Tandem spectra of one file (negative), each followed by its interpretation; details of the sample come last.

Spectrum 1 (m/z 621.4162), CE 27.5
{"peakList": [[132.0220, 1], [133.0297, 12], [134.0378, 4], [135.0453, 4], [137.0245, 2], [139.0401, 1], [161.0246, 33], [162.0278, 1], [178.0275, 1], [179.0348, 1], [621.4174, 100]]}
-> Tentatively CC(C)(O)C1CCC2(CO)CCC3(C)C(CCC4C5(C)CCC(OC(=O)C=Cc6ccc(O)c(O)c6)C(C)(C)C5CCC43C)C12 or a related isomer (C39H58O6, [M-H]-). Class: Prenol lipids.
Assigned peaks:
- 621.4174 C39H57O6- (precursor)
- 161.0246 C9H5O3-
- 137.0245 C7H5O3-
- 135.0453 C8H7O2-
- 134.0378 C8H6O2-•
- 133.0297 C8H5O2-

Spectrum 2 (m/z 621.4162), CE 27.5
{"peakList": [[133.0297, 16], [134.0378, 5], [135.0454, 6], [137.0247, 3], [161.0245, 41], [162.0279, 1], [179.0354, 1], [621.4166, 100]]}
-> Tentatively CC(C)(O)C1CCC2(CO)CCC3(C)C(CCC4C5(C)CCC(OC(=O)C=Cc6ccc(O)c(O)c6)C(C)(C)C5CCC43C)C12 or a related isomer (C39H58O6, [M-H]-). Class: Prenol lipids.
Assigned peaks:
- 621.4166 C39H57O6- (precursor)
- 161.0245 C9H5O3-
- 137.0247 C7H5O3-
- 135.0454 C8H7O2-
- 134.0378 C8H6O2-•
- 133.0297 C8H5O2-

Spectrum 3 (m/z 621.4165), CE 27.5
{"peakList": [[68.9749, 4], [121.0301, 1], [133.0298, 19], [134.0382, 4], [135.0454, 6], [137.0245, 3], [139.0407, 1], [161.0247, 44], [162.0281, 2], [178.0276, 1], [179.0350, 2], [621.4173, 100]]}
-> Tentatively CC(C)(O)C1CCC2(CO)CCC3(C)C(CCC4C5(C)CCC(OC(=O)C=Cc6ccc(O)c(O)c6)C(C)(C)C5CCC43C)C12 or a related isomer (C39H58O6, [M-H]-). Class: Prenol lipids.
Assigned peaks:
- 621.4173 C39H57O6- (precursor)
- 179.0350 C9H7O4-
- 161.0247 C9H5O3-
- 137.0245 C7H5O3-
- 135.0454 C8H7O2-
- 133.0298 C8H5O2-

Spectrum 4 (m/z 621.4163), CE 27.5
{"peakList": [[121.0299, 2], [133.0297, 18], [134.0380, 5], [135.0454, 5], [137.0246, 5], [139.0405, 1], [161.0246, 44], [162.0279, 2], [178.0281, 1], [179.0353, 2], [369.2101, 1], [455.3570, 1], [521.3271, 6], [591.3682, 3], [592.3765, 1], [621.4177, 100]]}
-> Tentatively CC(C)(O)C1CCC2(CO)CCC3(C)C(CCC4C5(C)CCC(OC(=O)C=Cc6ccc(O)c(O)c6)C(C)(C)C5CCC43C)C12 or a related isomer (C39H58O6, [M-H]-). Class: Prenol lipids.
Assigned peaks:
- 621.4177 C39H57O6- (precursor)
- 591.3682 C37H51O6- (loss of C2H6)
- 521.3271 C33H45O5- (loss of C6H12O)
- 179.0353 C9H7O4-
- 161.0246 C9H5O3-
- 137.0246 C7H5O3-
- 135.0454 C8H7O2-
- 134.0380 C8H6O2-•
- 133.0297 C8H5O2-
- 121.0299 C7H5O2-

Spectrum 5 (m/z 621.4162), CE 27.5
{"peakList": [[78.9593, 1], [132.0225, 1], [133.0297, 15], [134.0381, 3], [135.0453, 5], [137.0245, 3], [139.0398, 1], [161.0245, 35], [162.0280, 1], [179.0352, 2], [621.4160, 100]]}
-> Tentatively CC(C)(O)C1CCC2(CO)CCC3(C)C(CCC4C5(C)CCC(OC(=O)C=Cc6ccc(O)c(O)c6)C(C)(C)C5CCC43C)C12 or a related isomer (C39H58O6, [M-H]-). Class: Prenol lipids.
Assigned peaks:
- 621.4160 C39H57O6- (precursor)
- 179.0352 C9H7O4-
- 161.0245 C9H5O3-
- 137.0245 C7H5O3-
- 135.0453 C8H7O2-
- 133.0297 C8H5O2-

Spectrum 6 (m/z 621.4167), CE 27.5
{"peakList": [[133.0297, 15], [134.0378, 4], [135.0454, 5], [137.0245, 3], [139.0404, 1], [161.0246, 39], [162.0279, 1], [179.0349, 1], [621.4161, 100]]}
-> Tentatively CC(C)(O)C1CCC2(CO)CCC3(C)C(CCC4C5(C)CCC(OC(=O)C=Cc6ccc(O)c(O)c6)C(C)(C)C5CCC43C)C12 or a related isomer (C39H58O6, [M-H]-). Class: Prenol lipids.
Assigned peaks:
- 621.4161 C39H57O6- (precursor)
- 161.0246 C9H5O3-
- 137.0245 C7H5O3-
- 135.0454 C8H7O2-
- 133.0297 C8H5O2-

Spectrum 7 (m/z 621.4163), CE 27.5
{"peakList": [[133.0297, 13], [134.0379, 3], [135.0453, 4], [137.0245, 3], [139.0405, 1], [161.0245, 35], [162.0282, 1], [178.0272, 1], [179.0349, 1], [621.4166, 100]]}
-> Tentatively CC(C)(O)C1CCC2(CO)CCC3(C)C(CCC4C5(C)CCC(OC(=O)C=Cc6ccc(O)c(O)c6)C(C)(C)C5CCC43C)C12 or a related isomer (C39H58O6, [M-H]-). Class: Prenol lipids.
Assigned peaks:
- 621.4166 C39H57O6- (precursor)
- 161.0245 C9H5O3-
- 137.0245 C7H5O3-
- 135.0453 C8H7O2-
- 133.0297 C8H5O2-

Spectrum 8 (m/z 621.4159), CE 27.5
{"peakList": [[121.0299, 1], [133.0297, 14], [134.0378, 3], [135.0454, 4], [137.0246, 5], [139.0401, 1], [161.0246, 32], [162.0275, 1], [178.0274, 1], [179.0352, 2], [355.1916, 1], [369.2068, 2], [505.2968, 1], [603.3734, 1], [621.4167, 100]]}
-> Tentatively CC(C)(O)C1CCC2(CO)CCC3(C)C(CCC4C5(C)CCC(OC(=O)C=Cc6ccc(O)c(O)c6)C(C)(C)C5CCC43C)C12 or a related isomer (C39H58O6, [M-H]-). Class: Prenol lipids.
Assigned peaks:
- 621.4167 C39H57O6- (precursor)
- 369.2068 C23H29O4-
- 179.0352 C9H7O4-
- 161.0246 C9H5O3-
- 137.0246 C7H5O3-
- 135.0454 C8H7O2-
- 134.0378 C8H6O2-•
- 133.0297 C8H5O2-

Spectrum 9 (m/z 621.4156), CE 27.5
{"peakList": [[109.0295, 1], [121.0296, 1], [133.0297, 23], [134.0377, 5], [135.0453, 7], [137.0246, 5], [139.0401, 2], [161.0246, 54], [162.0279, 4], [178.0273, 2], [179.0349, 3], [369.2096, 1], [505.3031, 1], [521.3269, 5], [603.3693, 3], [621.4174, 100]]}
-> Tentatively CC(C)(O)C1CCC2(CO)CCC3(C)C(CCC4C5(C)CCC(OC(=O)C=Cc6ccc(O)c(O)c6)C(C)(C)C5CCC43C)C12 or a related isomer (C39H58O6, [M-H]-).
Assigned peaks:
- 621.4174 C39H57O6- (precursor)
- 521.3269 C33H45O5- (loss of C6H12O)
- 179.0349 C9H7O4-
- 161.0246 C9H5O3-
- 137.0246 C7H5O3-
- 135.0453 C8H7O2-
- 133.0297 C8H5O2-

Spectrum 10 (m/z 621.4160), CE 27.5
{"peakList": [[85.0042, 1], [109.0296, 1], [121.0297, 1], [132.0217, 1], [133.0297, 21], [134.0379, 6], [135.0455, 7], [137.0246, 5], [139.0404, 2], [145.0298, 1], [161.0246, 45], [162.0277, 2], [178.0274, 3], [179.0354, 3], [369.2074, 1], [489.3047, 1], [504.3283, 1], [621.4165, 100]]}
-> Tentatively CC(C)(O)C1CCC2(CO)CCC3(C)C(CCC4C5(C)CCC(OC(=O)C=Cc6ccc(O)c(O)c6)C(C)(C)C5CCC43C)C12 or a related isomer (C39H58O6, [M-H]-).
Assigned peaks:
- 621.4165 C39H57O6- (precursor)
- 179.0354 C9H7O4-
- 161.0246 C9H5O3-
- 139.0404 C7H7O3-
- 137.0246 C7H5O3-
- 135.0455 C8H7O2-
- 134.0379 C8H6O2-•
- 133.0297 C8H5O2-

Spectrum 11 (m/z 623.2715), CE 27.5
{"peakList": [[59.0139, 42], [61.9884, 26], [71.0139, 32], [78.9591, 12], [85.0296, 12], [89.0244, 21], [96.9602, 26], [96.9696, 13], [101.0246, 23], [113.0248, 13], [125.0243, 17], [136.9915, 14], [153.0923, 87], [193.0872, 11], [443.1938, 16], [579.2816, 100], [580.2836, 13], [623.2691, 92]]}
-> Best ion formula, uncertain: C31H43O13-.
Assigned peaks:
- 623.2691 C31H43O13- (precursor)
- 579.2816 C30H43O11- (loss of CO2)
- 443.1938 C21H31O10- (loss of C10H12O3)
- 193.0872 C11H13O3-
- 153.0923 C9H13O2-
- 125.0243 C6H5O3-
- 113.0248 C5H5O3-
- 101.0246 C4H5O3-
- 89.0244 C3H5O3-
- 85.0296 C4H5O2-
- 71.0139 C3H3O2-
- 59.0139 C2H3O2-

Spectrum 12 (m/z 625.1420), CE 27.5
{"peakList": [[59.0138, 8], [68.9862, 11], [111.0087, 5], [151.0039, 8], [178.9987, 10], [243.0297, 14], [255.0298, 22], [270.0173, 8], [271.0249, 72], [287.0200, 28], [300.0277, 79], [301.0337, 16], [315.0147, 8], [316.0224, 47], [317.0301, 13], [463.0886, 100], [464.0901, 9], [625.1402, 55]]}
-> Likely Quercetin-3,4'-O-di-beta-glucoside, O=c1c(OC2OC(CO)C(O)C(O)C2O)c(-c2ccc(OC3OC(CO)C(O)C(O)C3O)c(O)c2)oc2cc(O)cc(O)c12 or a close isomer (C27H30O17, [M-H]-). Class: Flavonoids.
Assigned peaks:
- 625.1402 C27H29O17- (precursor)
- 463.0886 C21H19O12- (loss of C6H10O5)
- 317.0301 C15H9O8-
- 316.0224 C15H8O8-•
- 300.0277 C15H8O7-•
- 243.0297 C13H7O5-
- 111.0087 C5H3O3-
- 59.0138 C2H3O2-
Structure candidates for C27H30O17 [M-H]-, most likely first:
- O=c1c(OC2OC(CO)C(O)C(O)C2O)c(-c2ccc(O)c(OC3OC(CO)C(O)C(O)C3O)c2)oc2cc(O)cc(O)c12 (30%)
- Quercetin-3,4'-O-di-beta-glucoside, O=c1c(OC2OC(CO)C(O)C(O)C2O)c(-c2ccc(OC3OC(CO)C(O)C(O)C3O)c(O)c2)oc2cc(O)cc(O)c12 (18%)
- q-Gal-glu, O=c1c(OC2OC(CO)C(O)C(O)C2O)c(-c2ccc(O)c(O)c2)oc2cc(OC3OC(CO)C(O)C(O)C3O)cc(O)c12 (16%)
- none of these (36%)

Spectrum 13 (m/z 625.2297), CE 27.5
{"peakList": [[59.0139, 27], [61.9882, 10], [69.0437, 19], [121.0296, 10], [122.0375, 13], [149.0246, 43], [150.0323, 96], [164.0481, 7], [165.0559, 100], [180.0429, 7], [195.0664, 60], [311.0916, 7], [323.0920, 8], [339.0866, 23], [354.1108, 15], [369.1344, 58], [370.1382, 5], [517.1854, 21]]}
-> Best ion formula, uncertain: C33H37O12-.
Assigned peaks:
- 369.1344 C21H21O6-
- 354.1108 C20H18O6-•
- 339.0866 C19H15O6-
- 323.0920 C19H15O5-
- 195.0664 C10H11O4-
- 165.0559 C9H9O3-
- 150.0323 C8H6O3-•
- 149.0246 C8H5O3-
- 122.0375 C7H6O2-•
- 121.0296 C7H5O2-
- 59.0139 C2H3O2-

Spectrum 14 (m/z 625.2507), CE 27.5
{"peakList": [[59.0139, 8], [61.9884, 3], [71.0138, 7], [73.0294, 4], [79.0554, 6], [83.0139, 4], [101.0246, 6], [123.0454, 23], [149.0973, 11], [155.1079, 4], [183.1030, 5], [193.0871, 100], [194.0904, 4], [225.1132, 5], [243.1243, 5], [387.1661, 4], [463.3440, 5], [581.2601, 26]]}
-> Likely formula C30H42O14 ([M-H]-, ion C30H41O14-).
Assigned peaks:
- 581.2601 C29H41O12- (loss of CO2)
- 387.1661 C18H27O9-
- 243.1243 C12H19O5-
- 225.1132 C12H17O4-
- 193.0871 C11H13O3-
- 183.1030 C10H15O3-
- 155.1079 C9H15O2-
- 149.0973 C10H13O-
- 123.0454 C7H7O2-
- 101.0246 C4H5O3-
- 83.0139 C4H3O2-
- 79.0554 C6H7-
- 71.0138 C3H3O2-
- 59.0139 C2H3O2-

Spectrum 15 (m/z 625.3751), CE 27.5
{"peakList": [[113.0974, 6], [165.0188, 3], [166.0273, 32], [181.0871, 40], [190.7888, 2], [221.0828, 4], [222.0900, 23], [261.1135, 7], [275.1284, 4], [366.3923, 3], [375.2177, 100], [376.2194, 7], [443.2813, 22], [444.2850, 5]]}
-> Best ion formula, uncertain: C37H53O8-.
Assigned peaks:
- 443.2813 C27H39O5- (loss of C10H14O3)
- 375.2177 C22H31O5-
- 275.1284 C16H19O4-
- 261.1135 C15H17O4-
- 222.0900 C12H14O4-•
- 181.0871 C10H13O3-
- 166.0273 C8H6O4-•
- 113.0974 C7H13O-

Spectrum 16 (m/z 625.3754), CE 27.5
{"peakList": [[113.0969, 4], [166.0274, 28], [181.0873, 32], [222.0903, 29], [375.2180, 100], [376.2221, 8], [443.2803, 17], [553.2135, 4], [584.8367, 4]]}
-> Likely formula C37H54O8 ([M-H]-, ion C37H53O8-).
Assigned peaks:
- 443.2803 C27H39O5- (loss of C10H14O3)
- 375.2180 C22H31O5-
- 222.0903 C12H14O4-•
- 181.0873 C10H13O3-
- 166.0274 C8H6O4-•
- 113.0969 C7H13O-

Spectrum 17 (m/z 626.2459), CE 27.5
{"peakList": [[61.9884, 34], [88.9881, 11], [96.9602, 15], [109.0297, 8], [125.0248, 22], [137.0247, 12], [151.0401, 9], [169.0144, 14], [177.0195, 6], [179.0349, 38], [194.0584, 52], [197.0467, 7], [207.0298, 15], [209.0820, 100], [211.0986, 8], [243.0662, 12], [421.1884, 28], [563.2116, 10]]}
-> Small ions: 125.0248 C6H5O3-, 109.0297 C6H5O2-.

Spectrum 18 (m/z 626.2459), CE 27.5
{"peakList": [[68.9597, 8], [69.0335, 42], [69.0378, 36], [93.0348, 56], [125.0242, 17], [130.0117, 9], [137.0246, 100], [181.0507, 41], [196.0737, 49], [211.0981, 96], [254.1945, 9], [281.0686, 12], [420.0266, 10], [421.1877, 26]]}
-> Small ions: 125.0242 C6H5O3-, 93.0348 C6H5O-. Possible markers: 93.0348 (phenolate).

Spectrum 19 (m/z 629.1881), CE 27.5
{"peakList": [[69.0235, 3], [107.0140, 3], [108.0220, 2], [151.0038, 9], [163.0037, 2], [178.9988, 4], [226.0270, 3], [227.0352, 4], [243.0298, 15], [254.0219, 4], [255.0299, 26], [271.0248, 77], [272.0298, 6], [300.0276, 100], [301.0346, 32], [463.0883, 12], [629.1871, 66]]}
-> Tentatively Cypellogin A, CC(C)(O)C1CC=C(C(=O)OCC2OC(Oc3c(-c4ccc(O)c(O)c4)oc4cc(O)cc(O)c4c3=O)C(O)C(O)C2O)CC1 or a related isomer (C31H34O14, [M-H]-).
Assigned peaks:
- 629.1871 C31H33O14- (precursor)
- 463.0883 C21H19O12- (loss of C10H14O2)
- 300.0276 C15H8O7-•
- 243.0298 C13H7O5-
Structure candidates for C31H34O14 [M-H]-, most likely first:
- Cypellogin A, CC(C)(O)C1CC=C(C(=O)OCC2OC(Oc3c(-c4ccc(O)c(O)c4)oc4cc(O)cc(O)c4c3=O)C(O)C(O)C2O)CC1 (64%)
- none of these (36%)

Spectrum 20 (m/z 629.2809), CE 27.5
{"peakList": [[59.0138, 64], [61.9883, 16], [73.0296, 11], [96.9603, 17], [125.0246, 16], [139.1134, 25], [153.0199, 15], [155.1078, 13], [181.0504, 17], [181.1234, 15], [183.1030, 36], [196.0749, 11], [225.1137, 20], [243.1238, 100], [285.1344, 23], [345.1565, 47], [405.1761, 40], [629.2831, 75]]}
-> Best ion formula, uncertain: C30H45O14-.
Assigned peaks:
- 629.2831 C30H45O14- (precursor)
- 405.1761 C18H29O10-
- 345.1565 C16H25O8-
- 285.1344 C14H21O6-
- 243.1238 C12H19O5-
- 225.1137 C12H17O4-
- 196.0749 C10H12O4-•
- 183.1030 C10H15O3-
- 181.1234 C11H17O2-
- 181.0504 C9H9O4-
- 155.1078 C9H15O2-
- 153.0199 C7H5O4-
- 139.1134 C9H15O-
- 125.0246 C6H5O3-
- 73.0296 C3H5O2-
- 59.0138 C2H3O2-

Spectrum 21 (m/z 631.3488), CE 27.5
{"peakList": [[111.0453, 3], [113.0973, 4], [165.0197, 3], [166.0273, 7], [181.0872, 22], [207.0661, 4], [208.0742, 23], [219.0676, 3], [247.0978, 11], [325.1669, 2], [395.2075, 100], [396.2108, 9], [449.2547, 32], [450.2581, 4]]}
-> Best ion formula, uncertain: C35H51O10-.
Assigned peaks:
- 449.2547 C25H37O7- (loss of C10H14O3)
- 395.2075 C21H31O7-
- 247.0978 C14H15O4-
- 208.0742 C11H12O4-•
- 181.0872 C10H13O3-
- 113.0973 C7H13O-

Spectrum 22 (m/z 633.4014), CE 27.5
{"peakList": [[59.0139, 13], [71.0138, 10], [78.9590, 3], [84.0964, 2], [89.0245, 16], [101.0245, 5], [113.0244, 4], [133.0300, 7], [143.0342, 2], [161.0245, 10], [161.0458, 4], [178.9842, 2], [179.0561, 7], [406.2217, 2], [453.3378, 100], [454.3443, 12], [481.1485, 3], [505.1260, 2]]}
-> Mass differences fit C6H12O6 to 453.3378. Ranked ion formulas (unconfirmed): C36H57O9-, score 0.84. Top candidate: [M-H]- of C36H58O9. Assuming C36H57O9-: assigned ions: 453.3378 C30H45O3-, 179.0561 C6H11O6-, 161.0245 C9H5O3-, 133.0300 C8H5O2-, 101.0245 C4H5O3-, 89.0245 C3H5O3-, 71.0138 C3H3O2-, 59.0139 C2H3O2-.

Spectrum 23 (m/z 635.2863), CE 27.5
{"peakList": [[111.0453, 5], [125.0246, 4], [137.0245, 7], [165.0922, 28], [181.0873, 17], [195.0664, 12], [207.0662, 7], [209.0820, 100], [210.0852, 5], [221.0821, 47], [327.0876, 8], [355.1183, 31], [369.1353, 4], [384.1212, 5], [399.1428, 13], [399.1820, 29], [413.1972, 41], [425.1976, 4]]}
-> Best ion formula, uncertain: C36H43O10-.
Assigned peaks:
- 425.1976 C25H29O6-
- 413.1972 C24H29O6-
- 399.1820 C23H27O6-
- 369.1353 C21H21O6-
- 355.1183 C20H19O6-
- 327.0876 C18H15O6-
- 221.0821 C12H13O4-
- 209.0820 C11H13O4-
- 207.0662 C11H11O4-
- 195.0664 C10H11O4-
- 181.0873 C10H13O3-
- 165.0922 C10H13O2-
- 137.0245 C7H5O3-
- 125.0246 C6H5O3-
- 111.0453 C6H7O2-

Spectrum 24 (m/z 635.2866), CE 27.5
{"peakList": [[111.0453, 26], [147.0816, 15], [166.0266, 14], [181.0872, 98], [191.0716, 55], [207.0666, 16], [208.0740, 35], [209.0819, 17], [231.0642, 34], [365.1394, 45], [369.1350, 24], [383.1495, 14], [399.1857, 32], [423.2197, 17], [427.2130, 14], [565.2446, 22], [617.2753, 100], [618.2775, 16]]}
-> Best ion formula, uncertain: C36H43O10-.
Assigned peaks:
- 617.2753 C36H41O9- (loss of H2O)
- 565.2446 C32H37O9- (loss of C4H6O)
- 427.2130 C25H31O6-
- 423.2197 C26H31O5-
- 383.1495 C22H23O6-
- 369.1350 C21H21O6-
- 365.1394 C22H21O5-
- 209.0819 C11H13O4-
- 208.0740 C11H12O4-•
- 207.0666 C11H11O4-
- 191.0716 C11H11O3-
- 181.0872 C10H13O3-
- 166.0266 C8H6O4-•
- 147.0816 C10H11O-
- 111.0453 C6H7O2-

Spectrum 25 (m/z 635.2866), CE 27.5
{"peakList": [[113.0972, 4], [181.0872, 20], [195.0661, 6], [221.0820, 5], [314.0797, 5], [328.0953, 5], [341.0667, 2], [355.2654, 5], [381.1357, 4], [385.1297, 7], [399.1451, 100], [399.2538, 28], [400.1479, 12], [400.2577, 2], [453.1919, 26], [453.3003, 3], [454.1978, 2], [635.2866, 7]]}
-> Best ion formula, uncertain: C36H43O10-.
Assigned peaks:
- 635.2866 C36H43O10- (precursor)
- 453.1919 C26H29O7- (loss of C10H14O3)
- 399.2538 C25H35O4-
- 399.1451 C22H23O7-
- 385.1297 C21H21O7-
- 355.2654 C24H35O2-
- 221.0820 C12H13O4-
- 195.0661 C10H11O4-
- 181.0872 C10H13O3-

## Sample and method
Study organism: Callistemon rigidus
Mass spectrometer: Q Exactive
Dataset: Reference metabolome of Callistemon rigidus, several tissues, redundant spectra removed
